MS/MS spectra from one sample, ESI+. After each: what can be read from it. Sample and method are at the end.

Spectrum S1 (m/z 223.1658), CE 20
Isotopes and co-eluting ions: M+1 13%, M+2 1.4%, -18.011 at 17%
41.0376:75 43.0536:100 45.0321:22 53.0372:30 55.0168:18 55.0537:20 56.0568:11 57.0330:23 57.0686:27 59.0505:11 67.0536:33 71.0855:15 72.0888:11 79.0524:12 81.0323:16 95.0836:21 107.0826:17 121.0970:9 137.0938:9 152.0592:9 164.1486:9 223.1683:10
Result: Ion C14H23O2+, likely [M+H]+ of C14H22O2; structure open. Eluted at 543 s.

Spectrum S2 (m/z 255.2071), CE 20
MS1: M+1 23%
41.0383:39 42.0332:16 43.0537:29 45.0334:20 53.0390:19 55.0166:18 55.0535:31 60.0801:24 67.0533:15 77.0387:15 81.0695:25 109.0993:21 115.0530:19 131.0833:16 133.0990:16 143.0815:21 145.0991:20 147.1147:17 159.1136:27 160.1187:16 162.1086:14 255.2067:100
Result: Best ion formula, uncertain: C19H27+. May be an in-source fragment. Eluted at 545 s.

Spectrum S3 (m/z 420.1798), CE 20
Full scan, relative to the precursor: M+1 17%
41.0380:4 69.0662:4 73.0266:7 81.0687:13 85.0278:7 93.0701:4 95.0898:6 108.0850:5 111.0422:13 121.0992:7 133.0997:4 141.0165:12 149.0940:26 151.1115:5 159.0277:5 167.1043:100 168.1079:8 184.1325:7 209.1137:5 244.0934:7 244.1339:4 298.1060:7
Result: Best ion formula, uncertain: C18H30NO10+. A better scan would help confirm this. Eluted at 541 s.

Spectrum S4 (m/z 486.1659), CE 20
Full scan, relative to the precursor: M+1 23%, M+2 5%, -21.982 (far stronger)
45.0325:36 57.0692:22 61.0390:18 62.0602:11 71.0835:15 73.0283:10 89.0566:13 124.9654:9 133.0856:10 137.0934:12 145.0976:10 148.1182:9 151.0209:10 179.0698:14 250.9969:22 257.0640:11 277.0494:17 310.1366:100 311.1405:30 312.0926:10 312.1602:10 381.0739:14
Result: Best ion formula, uncertain: C23H29NNaO9+. This ion alone may not settle the call. Eluted at 545 s.

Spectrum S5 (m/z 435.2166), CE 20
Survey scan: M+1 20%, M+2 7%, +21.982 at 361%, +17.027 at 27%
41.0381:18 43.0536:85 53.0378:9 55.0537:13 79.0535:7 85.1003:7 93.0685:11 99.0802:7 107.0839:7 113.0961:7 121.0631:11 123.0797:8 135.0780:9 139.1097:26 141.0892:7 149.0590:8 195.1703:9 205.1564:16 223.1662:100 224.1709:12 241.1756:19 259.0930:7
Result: Best ion formula, uncertain: C20H35O10+. Eluted at 545 s.

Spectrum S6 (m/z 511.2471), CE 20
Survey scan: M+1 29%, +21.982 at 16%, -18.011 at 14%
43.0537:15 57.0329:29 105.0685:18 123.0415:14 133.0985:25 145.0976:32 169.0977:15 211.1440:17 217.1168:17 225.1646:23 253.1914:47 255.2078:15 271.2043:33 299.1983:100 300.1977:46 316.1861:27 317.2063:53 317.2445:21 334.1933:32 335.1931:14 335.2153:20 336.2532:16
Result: Best ion formula, uncertain: C26H39O10+. A better scan would help confirm this. Eluted at 541 s.

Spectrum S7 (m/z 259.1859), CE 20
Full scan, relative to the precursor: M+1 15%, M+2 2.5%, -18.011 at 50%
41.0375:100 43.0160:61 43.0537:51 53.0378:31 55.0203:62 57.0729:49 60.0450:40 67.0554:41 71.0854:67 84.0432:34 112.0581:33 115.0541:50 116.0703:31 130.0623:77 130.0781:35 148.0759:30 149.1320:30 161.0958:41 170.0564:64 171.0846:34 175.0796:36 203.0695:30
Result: Best ion formula, uncertain: C14H27O4+. This ion alone may not settle the call. Eluted at 544 s.

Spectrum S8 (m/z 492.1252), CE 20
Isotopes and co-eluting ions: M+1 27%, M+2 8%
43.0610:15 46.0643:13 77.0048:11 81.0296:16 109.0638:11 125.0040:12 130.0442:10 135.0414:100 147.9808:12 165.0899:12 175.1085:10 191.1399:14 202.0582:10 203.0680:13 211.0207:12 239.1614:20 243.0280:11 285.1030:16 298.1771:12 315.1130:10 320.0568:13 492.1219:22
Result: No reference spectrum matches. Candidate ion formulas, none certain: C21H27NNaO9S+, score 0.11. Small ions: 46.0643 C2H8N+. Eluted at 540 s.

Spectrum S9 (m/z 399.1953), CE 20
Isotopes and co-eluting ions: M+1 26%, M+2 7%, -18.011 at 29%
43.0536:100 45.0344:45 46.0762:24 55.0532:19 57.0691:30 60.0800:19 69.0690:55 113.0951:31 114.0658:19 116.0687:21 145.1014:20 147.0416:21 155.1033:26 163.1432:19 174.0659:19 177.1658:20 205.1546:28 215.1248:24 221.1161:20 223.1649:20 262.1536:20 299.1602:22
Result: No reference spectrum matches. Candidate ion formulas, none certain: C15H31N2O10+, score 0.18. Mass differences fit C6H8O6 to 223.1649. Small ions: 116.0687 C5H10NO2+, 69.0690 C5H9+, 60.0800 C3H10N+, 57.0691 C4H9+, 55.0532 C4H7+, 45.0344 C2H5O+, 43.0536 C3H7+. Eluted at 543 s.

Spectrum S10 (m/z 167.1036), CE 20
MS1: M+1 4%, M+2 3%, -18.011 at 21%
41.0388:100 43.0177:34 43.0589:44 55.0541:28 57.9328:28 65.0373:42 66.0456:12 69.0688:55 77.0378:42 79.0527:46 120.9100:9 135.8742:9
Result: Best ion formula, uncertain: C10H15O2+. A better scan would help confirm this. Eluted at 542 s.

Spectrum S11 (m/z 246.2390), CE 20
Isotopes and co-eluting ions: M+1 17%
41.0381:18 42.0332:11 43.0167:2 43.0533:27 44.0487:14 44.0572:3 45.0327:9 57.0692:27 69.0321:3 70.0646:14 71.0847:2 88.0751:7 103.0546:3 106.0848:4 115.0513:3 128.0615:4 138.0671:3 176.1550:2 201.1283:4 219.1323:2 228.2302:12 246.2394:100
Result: Ion C14H32NO2+, likely [M+H]+ of C14H31NO2; structure open. Eluted at 545 s.
Ranked candidates for C14H31NO2 [M+H]+: 10% 2-[decyl(2-hydroxyethyl)amino]ethanol, CCCCCCCCCCN(CCO)CCO; 90% something else

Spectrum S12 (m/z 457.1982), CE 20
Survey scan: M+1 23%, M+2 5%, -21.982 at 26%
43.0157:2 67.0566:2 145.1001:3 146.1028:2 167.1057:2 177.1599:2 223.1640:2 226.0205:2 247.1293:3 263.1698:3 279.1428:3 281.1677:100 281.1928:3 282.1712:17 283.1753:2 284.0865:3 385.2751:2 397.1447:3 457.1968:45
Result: Reads as metal adduct ion. Eluted at 543 s.

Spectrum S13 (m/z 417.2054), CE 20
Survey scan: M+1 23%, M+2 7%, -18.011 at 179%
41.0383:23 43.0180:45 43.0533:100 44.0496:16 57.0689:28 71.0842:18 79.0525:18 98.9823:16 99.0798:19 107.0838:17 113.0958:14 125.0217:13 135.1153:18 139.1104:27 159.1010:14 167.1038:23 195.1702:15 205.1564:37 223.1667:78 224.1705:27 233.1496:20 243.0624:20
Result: Best ion formula, uncertain: C20H33O9+. A better scan would help confirm this. Eluted at 544 s.

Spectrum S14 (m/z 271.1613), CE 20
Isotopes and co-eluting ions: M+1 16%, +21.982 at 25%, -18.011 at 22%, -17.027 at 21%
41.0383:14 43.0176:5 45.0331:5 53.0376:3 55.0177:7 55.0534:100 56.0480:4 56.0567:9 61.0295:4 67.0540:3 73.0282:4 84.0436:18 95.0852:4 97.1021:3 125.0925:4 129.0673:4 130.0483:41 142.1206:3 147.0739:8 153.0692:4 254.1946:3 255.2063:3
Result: A weak lead: FA 8:1 amide of glutamine, C13H22N2O4, [M+H]+. Eluted at 541 s.

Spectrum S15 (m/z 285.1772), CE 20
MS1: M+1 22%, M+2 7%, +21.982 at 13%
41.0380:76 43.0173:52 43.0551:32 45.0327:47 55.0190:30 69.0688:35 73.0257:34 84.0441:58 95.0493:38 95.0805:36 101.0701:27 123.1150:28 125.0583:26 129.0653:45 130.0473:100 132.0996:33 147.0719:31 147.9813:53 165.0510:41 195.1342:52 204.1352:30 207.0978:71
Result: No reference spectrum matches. No confident formula. Small ions: 101.0701 C4H9N2O+, 69.0688 C5H9+, 55.0190 C3H3O+, 45.0327 C2H5O+, 43.0551 C3H7+, 43.0173 C2H3O+, 41.0380 C3H5+. Eluted at 540 s.

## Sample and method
Sample origin: Homo sapiens
Instrument: Bruker TIMS tof MS
Study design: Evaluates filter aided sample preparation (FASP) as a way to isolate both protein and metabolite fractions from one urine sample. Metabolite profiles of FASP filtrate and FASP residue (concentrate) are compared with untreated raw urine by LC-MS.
Sample metadata: extract: untreated raw urine; material: urine; chromatography: Reversed phase; Bruker Intensity Solo 1.8 C18-2 (2.1 × 100 mm 1.8 μm 90 Å); factor: Metabolite peak Area
Study: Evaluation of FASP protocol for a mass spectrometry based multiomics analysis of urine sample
